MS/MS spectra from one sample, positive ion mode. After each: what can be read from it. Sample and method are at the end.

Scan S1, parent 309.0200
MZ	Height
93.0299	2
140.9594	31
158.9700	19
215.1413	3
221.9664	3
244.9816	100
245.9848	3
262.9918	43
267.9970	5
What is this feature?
Reads as inorganic or metal-containing ion. (p = 0.80). Observed at 613 s.

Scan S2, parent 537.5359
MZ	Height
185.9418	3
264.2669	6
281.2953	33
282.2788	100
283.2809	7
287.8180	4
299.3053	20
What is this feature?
Tentatively N-[2-(hexadecanoylamino)ethyl]hexadecanamide, CCCCCCCCCCCCCCCC(=O)NCCNC(=O)CCCCCCCCCCCCCCC or a related isomer (C34H68N2O2, [M+H]+). Likely class: Fatty Acyls. (p = 0.68). Observed at 606 s.
Peaks:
299.3053 C18H39N2O+
282.2788 C18H36NO+
281.2953 C18H37N2+
Candidates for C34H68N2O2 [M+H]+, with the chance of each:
N-[2-(hexadecanoylamino)ethyl]hexadecanamide, CCCCCCCCCCCCCCCC(=O)NCCNC(=O)CCCCCCCCCCCCCCC: 0.68
none of these: 0.32

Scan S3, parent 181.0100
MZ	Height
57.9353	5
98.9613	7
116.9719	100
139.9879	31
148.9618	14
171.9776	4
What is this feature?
Reads as inorganic or metal-containing ion. (p = 0.80). Observed at 587 s.

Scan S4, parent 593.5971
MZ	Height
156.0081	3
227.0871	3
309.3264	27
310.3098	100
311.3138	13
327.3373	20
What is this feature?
Likely CCCCCCCCCCCCCCCCCC(=O)NCCNC(=O)CCCCCCCCCCCCCCCCC or a close isomer (C38H76N2O2, [M+H]+). Likely class: Fatty Acyls. (p = 0.75). Observed at 605 s.
Peaks:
327.3373 C20H43N2O+
310.3098 C20H40NO+
309.3264 C20H41N2+
Candidates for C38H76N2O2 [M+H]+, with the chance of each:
CCCCCCCCCCCCCCCCCC(=O)NCCNC(=O)CCCCCCCCCCCCCCCCC: 0.75
none of these: 0.25

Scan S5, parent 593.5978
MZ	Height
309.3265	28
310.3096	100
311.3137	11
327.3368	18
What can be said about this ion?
Likely CCCCCCCCCCCCCCCCCC(=O)NCCNC(=O)CCCCCCCCCCCCCCCCC or a close isomer (C38H76N2O2, [M+H]+). Likely class: Fatty Acyls. (p = 0.75). Observed at 595 s.
Peaks:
327.3368 C20H43N2O+
310.3096 C20H40NO+
309.3265 C20H41N2+
Candidates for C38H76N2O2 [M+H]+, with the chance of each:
CCCCCCCCCCCCCCCCCC(=O)NCCNC(=O)CCCCCCCCCCCCCCCCC: 0.75
none of these: 0.25

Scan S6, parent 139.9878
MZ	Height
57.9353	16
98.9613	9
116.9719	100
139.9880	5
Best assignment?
Reads as inorganic or metal-containing ion. (p = 0.80). Observed at 602 s.

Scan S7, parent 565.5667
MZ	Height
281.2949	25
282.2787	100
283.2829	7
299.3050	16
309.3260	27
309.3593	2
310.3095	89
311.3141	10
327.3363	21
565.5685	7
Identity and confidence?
Likely N-[2-(hexadecanoylamino)ethyl]octadecanamide, CCCCCCCCCCCCCCCCCC(=O)NCCNC(=O)CCCCCCCCCCCCCCC or a close isomer (C36H72N2O2, [M+H]+). Likely class: Fatty Acyls. (p = 0.73). Observed at 593 s.
Peaks:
565.5685 C36H73N2O2+ precursor
327.3363 C20H43N2O+
310.3095 C20H40NO+
309.3260 C20H41N2+
299.3050 C18H39N2O+
282.2787 C18H36NO+
281.2949 C18H37N2+
Candidates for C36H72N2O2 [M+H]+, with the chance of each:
N-[2-(hexadecanoylamino)ethyl]octadecanamide, CCCCCCCCCCCCCCCCCC(=O)NCCNC(=O)CCCCCCCCCCCCCCC: 0.73
none of these: 0.27

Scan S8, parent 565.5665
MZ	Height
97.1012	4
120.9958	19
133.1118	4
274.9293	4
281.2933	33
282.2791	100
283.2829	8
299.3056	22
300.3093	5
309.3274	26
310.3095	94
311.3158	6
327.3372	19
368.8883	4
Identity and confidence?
Likely N-[2-(hexadecanoylamino)ethyl]octadecanamide, CCCCCCCCCCCCCCCCCC(=O)NCCNC(=O)CCCCCCCCCCCCCCC or a close isomer (C36H72N2O2, [M+H]+). Likely class: Fatty Acyls. (p = 0.73). Observed at 583 s.
Peaks:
327.3372 C20H43N2O+
310.3095 C20H40NO+
309.3274 C20H41N2+
299.3056 C18H39N2O+
282.2791 C18H36NO+
97.1012 C7H13+
Candidates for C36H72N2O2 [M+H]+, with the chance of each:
N-[2-(hexadecanoylamino)ethyl]octadecanamide, CCCCCCCCCCCCCCCCCC(=O)NCCNC(=O)CCCCCCCCCCCCCCC: 0.73
none of these: 0.27

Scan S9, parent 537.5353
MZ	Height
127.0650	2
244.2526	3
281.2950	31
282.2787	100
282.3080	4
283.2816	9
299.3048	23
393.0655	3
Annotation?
Tentatively N-[2-(hexadecanoylamino)ethyl]hexadecanamide, CCCCCCCCCCCCCCCC(=O)NCCNC(=O)CCCCCCCCCCCCCCC or a related isomer (C34H68N2O2, [M+H]+). Likely class: Fatty Acyls. (p = 0.68). Observed at 586 s.
Peaks:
299.3048 C18H39N2O+
282.2787 C18H36NO+
281.2950 C18H37N2+
Candidates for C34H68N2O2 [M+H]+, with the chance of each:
N-[2-(hexadecanoylamino)ethyl]hexadecanamide, CCCCCCCCCCCCCCCC(=O)NCCNC(=O)CCCCCCCCCCCCCCC: 0.68
none of these: 0.32

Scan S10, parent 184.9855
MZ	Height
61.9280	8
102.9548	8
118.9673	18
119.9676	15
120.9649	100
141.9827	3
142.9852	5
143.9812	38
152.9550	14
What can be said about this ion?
Reads as inorganic or metal-containing ion. (p = 0.80). Observed at 589 s.

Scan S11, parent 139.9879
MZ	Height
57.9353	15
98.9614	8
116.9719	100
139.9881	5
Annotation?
Reads as inorganic or metal-containing ion. (p = 0.80). Observed at 591 s.

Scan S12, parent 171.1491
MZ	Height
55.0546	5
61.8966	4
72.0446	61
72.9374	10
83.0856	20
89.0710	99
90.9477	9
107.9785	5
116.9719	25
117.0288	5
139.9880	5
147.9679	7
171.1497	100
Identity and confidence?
Tentatively 3-Cyclohexyl-1,1-dimethylurea, CN(C)C(=O)NC1CCCCC1 (C9H18N2O, [M+H]+). (p = 0.58). Observed at 587 s.
Peaks:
171.1497 C9H19N2O+ precursor
89.0710 C3H9N2O+ (loss of C6H10)
83.0856 C6H11+ (loss of C3H8N2O)
72.0446 C3H6NO+ (loss of C6H13N)
55.0546 C4H7+
Candidates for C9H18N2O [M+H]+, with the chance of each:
3-Cyclohexyl-1,1-dimethylurea, CN(C)C(=O)NC1CCCCC1: 0.58
none of these: 0.42

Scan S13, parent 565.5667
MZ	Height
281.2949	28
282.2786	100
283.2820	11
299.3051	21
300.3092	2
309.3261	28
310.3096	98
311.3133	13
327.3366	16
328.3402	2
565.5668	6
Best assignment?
Likely N-[2-(hexadecanoylamino)ethyl]octadecanamide, CCCCCCCCCCCCCCCCCC(=O)NCCNC(=O)CCCCCCCCCCCCCCC or a close isomer (C36H72N2O2, [M+H]+). Likely class: Fatty Acyls. (p = 0.73). Observed at 614 s.
Peaks:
565.5668 C36H73N2O2+ precursor
327.3366 C20H43N2O+
310.3096 C20H40NO+
309.3261 C20H41N2+
299.3051 C18H39N2O+
282.2786 C18H36NO+
281.2949 C18H37N2+
Candidates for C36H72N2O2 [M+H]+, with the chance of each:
N-[2-(hexadecanoylamino)ethyl]octadecanamide, CCCCCCCCCCCCCCCCCC(=O)NCCNC(=O)CCCCCCCCCCCCCCC: 0.73
none of these: 0.27

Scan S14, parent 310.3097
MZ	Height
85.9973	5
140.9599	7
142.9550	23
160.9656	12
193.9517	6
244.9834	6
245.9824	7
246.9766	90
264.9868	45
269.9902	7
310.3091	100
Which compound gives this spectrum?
Ion formula C20H40NO+; adduct and structure open. May be an in-source fragment. Some main peaks are unassigned, so the spectrum may be mixed. Observed at 583 s.

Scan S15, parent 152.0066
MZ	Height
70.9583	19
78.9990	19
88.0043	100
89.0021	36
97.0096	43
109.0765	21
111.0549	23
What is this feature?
No annotation. Observed at 592 s.

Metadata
Species: Rattus norvegicus
Acquired on: Q Exactive
Method: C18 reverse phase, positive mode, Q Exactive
Setting: site MI
Extract: 50% MeOH
Material: cecum
Study: CMI - SEED - Cecum Metabolomics
Tags: rat, cecum, SEED, CMI
Accession: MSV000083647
